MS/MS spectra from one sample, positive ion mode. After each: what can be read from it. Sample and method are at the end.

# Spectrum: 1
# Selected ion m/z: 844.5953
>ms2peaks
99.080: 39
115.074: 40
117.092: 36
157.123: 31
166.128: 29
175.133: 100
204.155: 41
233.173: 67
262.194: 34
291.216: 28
Low-mass fragments fit 99.080 C6H11O+. No confident formula. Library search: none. tR 8.6 min.

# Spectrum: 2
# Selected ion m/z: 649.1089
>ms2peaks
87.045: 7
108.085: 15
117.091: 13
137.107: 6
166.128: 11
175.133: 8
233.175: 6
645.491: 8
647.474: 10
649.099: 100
Low-mass fragments fit 137.107 C8H13N2+, 117.091 C6H13O2+, 87.045 C4H7O2+. No confident formula. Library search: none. tR 8.6 min.

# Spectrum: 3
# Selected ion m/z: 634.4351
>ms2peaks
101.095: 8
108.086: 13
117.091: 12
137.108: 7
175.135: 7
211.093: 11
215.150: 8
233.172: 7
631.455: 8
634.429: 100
Low-mass fragments fit 117.091 C6H13O2+. No confident formula. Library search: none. tR 8.6 min.

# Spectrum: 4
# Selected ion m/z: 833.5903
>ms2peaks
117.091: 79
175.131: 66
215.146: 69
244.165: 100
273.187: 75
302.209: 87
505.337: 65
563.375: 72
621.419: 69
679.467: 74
Low-mass fragments fit 117.091 C6H13O2+. No confident formula. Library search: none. tR 8.6 min.

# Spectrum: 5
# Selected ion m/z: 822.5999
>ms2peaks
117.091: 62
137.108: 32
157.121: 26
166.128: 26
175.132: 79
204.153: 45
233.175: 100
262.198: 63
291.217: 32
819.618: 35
Ion formula probably C47H85NO8P+. This scan alone may not settle the call. tR 8.6 min.

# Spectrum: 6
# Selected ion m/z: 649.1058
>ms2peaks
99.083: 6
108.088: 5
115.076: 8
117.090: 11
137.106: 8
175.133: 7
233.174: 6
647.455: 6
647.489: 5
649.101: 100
Low-mass fragments fit 115.076 C6H11O2+. No confident formula. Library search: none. tR 8.6 min.

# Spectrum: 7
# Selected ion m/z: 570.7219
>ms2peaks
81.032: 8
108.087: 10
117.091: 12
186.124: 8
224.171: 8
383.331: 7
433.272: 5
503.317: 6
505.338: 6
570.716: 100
Low-mass fragments fit 117.091 C6H13O2+. No confident formula. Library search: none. tR 8.6 min.

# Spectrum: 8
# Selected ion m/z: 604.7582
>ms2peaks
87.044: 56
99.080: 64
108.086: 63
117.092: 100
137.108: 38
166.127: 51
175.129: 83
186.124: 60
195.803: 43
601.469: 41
Low-mass fragments fit 99.080 C6H11O+, 87.044 C4H7O2+. No confident formula. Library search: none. tR 8.7 min.

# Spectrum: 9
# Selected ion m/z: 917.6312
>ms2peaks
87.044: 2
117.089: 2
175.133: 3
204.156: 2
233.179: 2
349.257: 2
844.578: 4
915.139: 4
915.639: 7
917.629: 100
Low-mass fragments fit 87.044 C4H7O2+. No confident formula. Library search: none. tR 8.7 min.

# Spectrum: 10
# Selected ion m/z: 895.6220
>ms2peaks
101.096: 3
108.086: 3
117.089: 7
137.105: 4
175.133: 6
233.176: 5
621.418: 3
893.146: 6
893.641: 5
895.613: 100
Low-mass fragments fit 101.096 C6H13O+. No confident formula. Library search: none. tR 8.7 min.

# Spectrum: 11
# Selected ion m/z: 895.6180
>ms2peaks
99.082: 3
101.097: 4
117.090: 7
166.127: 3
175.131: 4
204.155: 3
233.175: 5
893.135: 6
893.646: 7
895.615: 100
No confident formula. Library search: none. tR 8.7 min.

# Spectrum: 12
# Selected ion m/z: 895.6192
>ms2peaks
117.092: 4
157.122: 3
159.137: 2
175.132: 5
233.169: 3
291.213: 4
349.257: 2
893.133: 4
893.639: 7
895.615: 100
Low-mass fragments fit 157.122 C9H17O2+. No confident formula. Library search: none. tR 8.7 min.

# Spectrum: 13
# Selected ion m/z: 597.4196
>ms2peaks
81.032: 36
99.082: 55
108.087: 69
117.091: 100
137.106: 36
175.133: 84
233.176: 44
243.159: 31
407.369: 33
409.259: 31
Low-mass fragments fit 137.106 C8H13N2+, 117.091 C6H13O2+. No confident formula. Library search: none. tR 8.7 min.

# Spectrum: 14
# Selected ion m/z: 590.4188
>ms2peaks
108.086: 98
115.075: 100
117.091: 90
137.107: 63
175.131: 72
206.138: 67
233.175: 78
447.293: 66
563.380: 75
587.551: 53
Low-mass fragments fit 137.107 C8H13N2+, 117.091 C6H13O2+, 115.075 C6H11O2+. No confident formula. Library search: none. tR 8.7 min.

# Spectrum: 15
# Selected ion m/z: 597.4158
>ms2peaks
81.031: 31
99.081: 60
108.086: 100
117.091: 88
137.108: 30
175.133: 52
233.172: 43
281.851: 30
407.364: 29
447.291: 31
Low-mass fragments fit 117.091 C6H13O2+, 99.081 C6H11O+. No confident formula. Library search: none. tR 8.7 min.

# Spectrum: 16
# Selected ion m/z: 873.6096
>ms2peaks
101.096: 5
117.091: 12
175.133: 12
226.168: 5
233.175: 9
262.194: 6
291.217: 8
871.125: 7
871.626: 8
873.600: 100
Low-mass fragments fit 117.091 C6H13O2+, 101.096 C6H13O+. No confident formula. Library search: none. tR 8.7 min.

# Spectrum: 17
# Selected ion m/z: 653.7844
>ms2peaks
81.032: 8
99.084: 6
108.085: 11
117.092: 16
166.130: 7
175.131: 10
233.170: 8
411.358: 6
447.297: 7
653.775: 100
No confident formula. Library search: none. tR 8.7 min.

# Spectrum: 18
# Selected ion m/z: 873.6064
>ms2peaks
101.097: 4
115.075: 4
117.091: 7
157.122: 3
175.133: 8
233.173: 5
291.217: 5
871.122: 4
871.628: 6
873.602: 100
Low-mass fragments fit 157.122 C9H17O2+, 117.091 C6H13O2+, 115.075 C6H11O2+. No confident formula. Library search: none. tR 8.8 min.

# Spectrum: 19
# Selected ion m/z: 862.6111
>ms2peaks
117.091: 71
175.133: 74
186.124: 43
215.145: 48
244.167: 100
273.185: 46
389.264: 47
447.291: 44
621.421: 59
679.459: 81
Low-mass fragments fit 117.091 C6H13O2+. No confident formula. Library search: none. tR 8.8 min.

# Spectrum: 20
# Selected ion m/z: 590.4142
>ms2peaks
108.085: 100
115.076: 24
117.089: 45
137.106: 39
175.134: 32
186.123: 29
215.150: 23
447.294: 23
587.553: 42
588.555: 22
Low-mass fragments fit 115.076 C6H11O2+. No confident formula. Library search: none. tR 8.8 min.

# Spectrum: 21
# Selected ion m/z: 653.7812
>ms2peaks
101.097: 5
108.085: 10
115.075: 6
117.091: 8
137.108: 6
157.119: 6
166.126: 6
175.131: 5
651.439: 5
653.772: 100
Low-mass fragments fit 117.091 C6H13O2+, 115.075 C6H11O2+. No confident formula. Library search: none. tR 8.8 min.

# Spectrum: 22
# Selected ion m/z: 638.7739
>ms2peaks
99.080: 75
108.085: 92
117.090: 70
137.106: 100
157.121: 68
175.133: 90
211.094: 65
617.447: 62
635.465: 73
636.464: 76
No confident formula. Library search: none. tR 8.8 min.

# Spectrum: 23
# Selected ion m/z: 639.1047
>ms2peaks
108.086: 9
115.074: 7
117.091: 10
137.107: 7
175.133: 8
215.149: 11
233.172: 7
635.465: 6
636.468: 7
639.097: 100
Low-mass fragments fit 137.107 C8H13N2+, 117.091 C6H13O2+. No confident formula. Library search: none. tR 8.8 min.

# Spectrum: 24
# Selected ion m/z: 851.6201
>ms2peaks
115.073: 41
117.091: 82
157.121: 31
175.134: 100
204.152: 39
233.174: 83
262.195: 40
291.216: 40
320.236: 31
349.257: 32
Low-mass fragments fit 117.091 C6H13O2+. No confident formula. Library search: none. tR 8.8 min.

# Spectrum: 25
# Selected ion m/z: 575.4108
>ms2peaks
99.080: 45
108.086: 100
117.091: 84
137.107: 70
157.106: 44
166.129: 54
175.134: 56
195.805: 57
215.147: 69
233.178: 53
Low-mass fragments fit 137.107 C8H13N2+. No confident formula. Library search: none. tR 8.8 min.

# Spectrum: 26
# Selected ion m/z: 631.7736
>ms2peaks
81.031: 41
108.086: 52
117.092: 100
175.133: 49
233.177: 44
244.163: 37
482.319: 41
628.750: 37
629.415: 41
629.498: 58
Low-mass fragments fit 117.092 C6H13O2+. No confident formula. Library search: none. tR 8.8 min.

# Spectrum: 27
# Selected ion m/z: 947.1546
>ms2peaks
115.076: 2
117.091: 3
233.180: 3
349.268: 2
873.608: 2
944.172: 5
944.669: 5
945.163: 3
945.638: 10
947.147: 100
Low-mass fragments fit 117.091 C6H13O2+, 115.076 C6H11O2+. No confident formula. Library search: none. tR 8.8 min.

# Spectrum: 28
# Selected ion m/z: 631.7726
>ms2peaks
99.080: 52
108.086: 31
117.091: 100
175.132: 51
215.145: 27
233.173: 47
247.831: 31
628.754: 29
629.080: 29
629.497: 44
Low-mass fragments fit 117.091 C6H13O2+. No confident formula. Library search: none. tR 8.8 min.

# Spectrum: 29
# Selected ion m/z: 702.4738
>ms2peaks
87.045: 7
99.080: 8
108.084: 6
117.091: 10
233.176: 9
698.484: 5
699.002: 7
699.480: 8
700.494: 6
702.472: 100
Low-mass fragments fit 117.091 C6H13O2+, 99.080 C6H11O+. No confident formula. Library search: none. tR 8.9 min.

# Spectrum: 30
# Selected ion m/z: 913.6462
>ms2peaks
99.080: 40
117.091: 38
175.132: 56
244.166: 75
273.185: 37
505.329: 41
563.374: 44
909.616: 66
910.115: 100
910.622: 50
Low-mass fragments fit 117.091 C6H13O2+, 99.080 C6H11O+. No confident formula. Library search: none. tR 8.9 min.

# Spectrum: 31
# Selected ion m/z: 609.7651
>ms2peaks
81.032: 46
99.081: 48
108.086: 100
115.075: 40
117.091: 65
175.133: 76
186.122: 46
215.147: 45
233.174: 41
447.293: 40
Low-mass fragments fit 117.091 C6H13O2+, 99.081 C6H11O+. No confident formula. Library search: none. tR 8.9 min.

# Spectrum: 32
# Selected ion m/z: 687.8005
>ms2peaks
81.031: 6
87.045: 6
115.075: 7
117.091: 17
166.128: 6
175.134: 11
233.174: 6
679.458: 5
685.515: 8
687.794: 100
Low-mass fragments fit 117.091 C6H13O2+, 115.075 C6H11O2+. No confident formula. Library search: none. tR 8.9 min.

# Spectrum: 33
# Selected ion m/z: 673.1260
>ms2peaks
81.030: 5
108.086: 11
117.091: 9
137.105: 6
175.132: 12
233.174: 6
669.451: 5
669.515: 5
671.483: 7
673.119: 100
Low-mass fragments fit 117.091 C6H13O2+. No confident formula. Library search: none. tR 8.9 min.

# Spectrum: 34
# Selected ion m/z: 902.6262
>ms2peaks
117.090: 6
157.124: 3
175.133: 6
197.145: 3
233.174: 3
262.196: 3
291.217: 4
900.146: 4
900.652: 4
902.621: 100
No confident formula. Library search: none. tR 8.9 min.
